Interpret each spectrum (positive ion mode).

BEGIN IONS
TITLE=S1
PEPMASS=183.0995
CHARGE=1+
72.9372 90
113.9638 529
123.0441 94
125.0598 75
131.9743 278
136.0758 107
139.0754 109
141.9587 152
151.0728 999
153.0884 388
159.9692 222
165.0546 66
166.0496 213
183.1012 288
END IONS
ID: Best ion formula, uncertain: C6H11N6O+. Another ion of the same compound would help confirm this. Retention 0.4 min.

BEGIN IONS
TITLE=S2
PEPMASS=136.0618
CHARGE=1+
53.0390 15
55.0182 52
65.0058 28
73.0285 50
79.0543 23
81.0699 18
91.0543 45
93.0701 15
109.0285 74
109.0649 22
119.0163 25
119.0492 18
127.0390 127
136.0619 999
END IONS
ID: Best ion formula, uncertain: C5H6N5+. Retention 0.4 min.

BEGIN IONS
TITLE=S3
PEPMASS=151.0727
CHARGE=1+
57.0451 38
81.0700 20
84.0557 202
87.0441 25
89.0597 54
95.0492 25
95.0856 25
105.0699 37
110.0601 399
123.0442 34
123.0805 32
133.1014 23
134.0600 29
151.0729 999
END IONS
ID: Best ion formula, uncertain: C7H12NaO2+. Another ion of the same compound would help confirm this. Retention 0.4 min.

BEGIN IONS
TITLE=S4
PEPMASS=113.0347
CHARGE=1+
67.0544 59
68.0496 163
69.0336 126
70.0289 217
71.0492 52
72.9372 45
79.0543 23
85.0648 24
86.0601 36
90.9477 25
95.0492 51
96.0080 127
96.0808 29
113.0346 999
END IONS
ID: [M+H]+ of C4H4N2O2, probably Uracil, O=c1cc[nH]c(=O)[nH]1. Retention 0.4 min.

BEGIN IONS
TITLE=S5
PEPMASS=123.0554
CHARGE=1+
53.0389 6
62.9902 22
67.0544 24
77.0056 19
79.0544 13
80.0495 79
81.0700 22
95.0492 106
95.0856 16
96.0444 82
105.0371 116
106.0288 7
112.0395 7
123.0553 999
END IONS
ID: C6H6N2O, seen as [M+H]+; assigned to Nicotinamide, NC(=O)c1cccnc1. Retention 0.5 min.

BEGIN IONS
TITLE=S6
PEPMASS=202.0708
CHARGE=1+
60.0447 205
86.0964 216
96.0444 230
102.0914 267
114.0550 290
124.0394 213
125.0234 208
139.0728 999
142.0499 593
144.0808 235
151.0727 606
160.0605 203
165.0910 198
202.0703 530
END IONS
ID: Best ion formula, uncertain: C8H12NO5+. Confidence 0.79. Retention 0.5 min.
Possible structures for C8H13NO6 [M+H-H2O]+ (probability): 0.18 CC(=O)NC1C(=O)OC(CO)C(O)C1O; 0.82 not listed
Peak assignments: 60.0447 C2H6NO+ (loss of C6H6O4); 86.0964 C5H12N+ (loss of C3O5); 96.0444 C5H6NO+ (loss of C3H6O4); 102.0914 C5H12NO+ (loss of C3O4); 114.0550 C5H8NO2+ (loss of C3H4O3); 124.0394 C6H6NO2+ (loss of C2H6O3); 125.0234 C6H5O3+ (loss of C2H7NO2); 142.0499 C6H8NO3+ (loss of C2H4O2); 160.0605 C6H10NO4+ (loss of C2H2O); 202.0703 C8H12NO5+ precursor

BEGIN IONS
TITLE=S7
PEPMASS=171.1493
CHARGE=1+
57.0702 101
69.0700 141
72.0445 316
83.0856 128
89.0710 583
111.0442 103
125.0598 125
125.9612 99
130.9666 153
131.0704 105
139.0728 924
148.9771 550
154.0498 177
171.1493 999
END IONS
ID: The ion is C9H19N2O+. This scan alone may not settle the call. Retention 0.5 min.

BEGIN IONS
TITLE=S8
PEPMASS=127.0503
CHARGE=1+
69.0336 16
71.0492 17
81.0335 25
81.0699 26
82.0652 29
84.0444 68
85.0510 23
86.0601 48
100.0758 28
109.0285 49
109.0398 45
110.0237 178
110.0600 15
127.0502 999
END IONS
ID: [M+H]+ of C5H6N2O2, probably Thymine, Cc1cnc(O)nc1O. Likely class: Diazines. Confidence 0.85. Retention 0.5 min.
Possible structures for C5H6N2O2 [M+H]+ (probability): 0.85 Thymine, Cc1cnc(O)nc1O; 0.15 not listed
Peak assignments: 69.0336 C4H5O+ (loss of CH2N2O); 71.0492 C4H7O+ (loss of CN2O); 84.0444 C4H6NO+ (loss of HNCO); 109.0398 C5H5N2O+ (loss of H2O); 110.0237 C5H4NO2+ (loss of NH3); 127.0502 C5H7N2O2+ precursor

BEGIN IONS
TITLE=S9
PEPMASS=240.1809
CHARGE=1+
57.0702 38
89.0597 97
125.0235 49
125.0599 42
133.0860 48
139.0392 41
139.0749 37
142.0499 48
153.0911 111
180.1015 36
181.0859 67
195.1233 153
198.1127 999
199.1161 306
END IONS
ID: Best ion formula, uncertain: C10H26NO5+. This scan alone may not settle the call. Much of the strong signal is not assigned to this ion. Retention 0.5 min.

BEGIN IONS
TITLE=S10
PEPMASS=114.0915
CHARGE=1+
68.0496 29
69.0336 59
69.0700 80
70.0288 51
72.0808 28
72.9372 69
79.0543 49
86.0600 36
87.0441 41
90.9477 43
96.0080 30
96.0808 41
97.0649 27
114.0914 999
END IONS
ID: Ion C6H12NO+, likely [M+H]+ of C6H11NO; structure open. Confidence 0.77. Retention 0.5 min.
Possible structures for C6H11NO [M+H]+ (probability): 0.25 Caprolactam, OC1=NCCCCC1; 0.05 3-iminohexan-2-one, CCCC(=N)C(C)=O; 0.70 not listed
Peak assignments: 68.0496 C4H6N+ (loss of C2H6O); 69.0336 C4H5O+ (loss of C2H7N); 69.0700 C5H9+ (loss of CH3NO); 70.0288 C3H4NO+ (loss of C3H8); 72.0808 C4H10N+ (loss of C2H2O); 79.0543 C6H7+ (loss of H2O + NH3); 86.0600 C4H8NO+ (loss of C2H4); 96.0808 C6H10N+ (loss of H2O); 97.0649 C6H9O+ (loss of NH3); 114.0914 C6H12NO+ precursor

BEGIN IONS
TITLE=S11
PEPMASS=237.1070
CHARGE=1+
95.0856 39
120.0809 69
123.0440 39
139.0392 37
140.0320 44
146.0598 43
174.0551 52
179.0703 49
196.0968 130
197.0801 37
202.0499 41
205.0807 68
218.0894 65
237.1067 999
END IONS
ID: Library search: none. Formula: undetermined. Losses from the precursor: CH4O to 205.0807. Small ions: 146.0598 C9H8NO+, 120.0809 C8H10N+, 95.0856 C7H11+. Possible markers: 120.0809 (phenylalanine immonium). Retention 0.5 min.

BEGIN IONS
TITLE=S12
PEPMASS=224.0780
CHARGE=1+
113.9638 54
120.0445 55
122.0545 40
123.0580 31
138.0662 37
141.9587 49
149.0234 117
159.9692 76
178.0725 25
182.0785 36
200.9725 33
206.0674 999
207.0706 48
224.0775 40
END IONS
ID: Ion C8H10N5O3+, likely [M+H]+ of C8H9N5O3; structure open. Confidence 0.81. Retention 0.5 min.
Peak assignments: 206.0674 C8H8N5O2+ (loss of H2O); 224.0775 C8H10N5O3+ precursor

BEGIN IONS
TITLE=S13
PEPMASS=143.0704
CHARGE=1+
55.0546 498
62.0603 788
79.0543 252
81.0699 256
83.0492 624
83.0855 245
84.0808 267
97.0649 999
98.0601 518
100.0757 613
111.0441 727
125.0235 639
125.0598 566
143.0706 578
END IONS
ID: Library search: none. Formula: undetermined. Losses from the precursor: H2O to 125.0598, CH4O to 111.0441, CH2O2 to 97.0649, C2H4O2 to 83.0492. Small ions: 125.0598 C7H9O2+, 111.0441 C6H7O2+, 98.0601 C5H8NO+, 97.0649 C6H9O+, 83.0855 C6H11+, 83.0492 C5H7O+, 81.0699 C6H9+, 79.0543 C6H7+, 62.0603 C2H8NO+, 55.0546 C4H7+. Retention 0.5 min.

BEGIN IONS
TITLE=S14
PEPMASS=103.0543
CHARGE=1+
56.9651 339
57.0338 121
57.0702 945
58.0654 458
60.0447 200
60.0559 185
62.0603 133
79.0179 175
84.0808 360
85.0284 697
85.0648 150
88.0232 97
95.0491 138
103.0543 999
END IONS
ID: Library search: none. Formula: undetermined. Retention 0.5 min.

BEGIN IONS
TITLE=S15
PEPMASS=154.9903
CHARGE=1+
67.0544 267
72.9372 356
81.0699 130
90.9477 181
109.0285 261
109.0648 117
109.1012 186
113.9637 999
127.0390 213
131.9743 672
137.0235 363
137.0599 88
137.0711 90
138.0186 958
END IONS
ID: Probably not a sample metabolite as such: iron adduct ion, FeC4H7N2O+. Confidence 0.92. Retention 0.5 min.

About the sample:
Source: Alternaria
Acquired on: Q Exactive
Sample: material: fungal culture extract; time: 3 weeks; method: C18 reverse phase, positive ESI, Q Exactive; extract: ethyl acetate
Study: Chemical and Genetic Fungal Diversity
